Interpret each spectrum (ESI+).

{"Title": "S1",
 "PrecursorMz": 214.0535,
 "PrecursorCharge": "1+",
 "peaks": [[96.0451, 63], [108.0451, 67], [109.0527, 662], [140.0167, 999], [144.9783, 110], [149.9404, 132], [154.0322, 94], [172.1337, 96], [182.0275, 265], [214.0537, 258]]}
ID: Losses from the precursor: CH4O to 182.0275. Candidate ion formulas, none certain: C9H12NO3S+, score 0.59. The first would be C9H11NO3S as [M+H]+. If C9H12NO3S+: main product ions: 182.0275 C8H8NO2S+, 154.0322 C7H8NOS+, 140.0167 C6H6NOS+, 108.0451 C6H6NO+, 96.0451 C5H6NO+. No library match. Retention 2.1 min.

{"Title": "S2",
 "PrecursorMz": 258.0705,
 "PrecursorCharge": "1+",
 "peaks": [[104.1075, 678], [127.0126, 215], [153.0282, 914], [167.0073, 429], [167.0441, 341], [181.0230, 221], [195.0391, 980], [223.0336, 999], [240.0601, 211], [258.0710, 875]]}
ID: Losses from the precursor: H2O + NH3 to 223.0336, C3H9NO2 to 167.0073. Formula: undetermined. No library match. Retention 2.1 min.

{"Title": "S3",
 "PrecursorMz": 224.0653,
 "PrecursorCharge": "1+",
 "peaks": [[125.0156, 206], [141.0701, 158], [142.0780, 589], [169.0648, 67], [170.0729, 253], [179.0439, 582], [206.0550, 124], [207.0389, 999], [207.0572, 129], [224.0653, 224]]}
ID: Losses from the precursor: NH3 to 207.0389, H2O to 206.0550, CH3NO to 179.0439. Formula: undetermined. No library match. Retention 2.1 min.

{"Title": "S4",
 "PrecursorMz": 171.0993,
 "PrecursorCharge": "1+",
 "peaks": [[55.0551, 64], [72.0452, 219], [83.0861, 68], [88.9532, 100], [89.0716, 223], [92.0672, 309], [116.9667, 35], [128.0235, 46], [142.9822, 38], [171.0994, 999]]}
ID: Tentative composition C7H16NaO3+. This ion alone may not settle the call. Retention 2.1 min.

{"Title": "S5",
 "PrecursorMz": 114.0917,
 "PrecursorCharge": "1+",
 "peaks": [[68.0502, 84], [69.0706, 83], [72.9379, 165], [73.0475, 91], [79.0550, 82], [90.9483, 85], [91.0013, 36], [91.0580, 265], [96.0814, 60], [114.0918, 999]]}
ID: Ion formula C6H12NO+; adduct and structure open. This scan alone may not settle the call. Retention 2.2 min.

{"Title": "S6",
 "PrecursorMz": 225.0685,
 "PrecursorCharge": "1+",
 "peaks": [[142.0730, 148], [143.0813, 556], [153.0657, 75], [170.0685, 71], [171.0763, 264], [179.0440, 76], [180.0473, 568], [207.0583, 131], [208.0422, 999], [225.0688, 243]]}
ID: Reads as iron adduct ion (FeC9H17N2O+). Confidence 0.80. Retention 2.2 min.

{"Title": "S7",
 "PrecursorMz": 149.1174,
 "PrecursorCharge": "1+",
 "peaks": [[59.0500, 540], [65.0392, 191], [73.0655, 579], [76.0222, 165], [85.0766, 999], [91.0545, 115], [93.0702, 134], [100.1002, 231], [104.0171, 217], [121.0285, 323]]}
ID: Ion formula C7H17O3+; adduct and structure open. This scan alone may not settle the call. Retention 2.2 min.

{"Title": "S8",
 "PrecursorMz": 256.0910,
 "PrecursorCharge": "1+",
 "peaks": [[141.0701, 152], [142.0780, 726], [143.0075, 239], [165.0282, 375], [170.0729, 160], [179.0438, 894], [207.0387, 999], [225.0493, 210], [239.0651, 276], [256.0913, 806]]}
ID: Losses from the precursor: NH3 to 239.0651, CH5N to 225.0493, C3H9NO2 to 165.0282. Small ions: 141.0701 C11H9+. Formula: undetermined. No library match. Retention 2.2 min.

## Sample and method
Organism: Mus musculus
Acquired on: Q Exactive Plus
Method: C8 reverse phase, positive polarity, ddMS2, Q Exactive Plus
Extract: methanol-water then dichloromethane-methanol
Health: influenza
Material: plasma
Treatment: influenza A virus infection
Latitude and longitude as deposited: 35.19 N, 97.44 W
Title: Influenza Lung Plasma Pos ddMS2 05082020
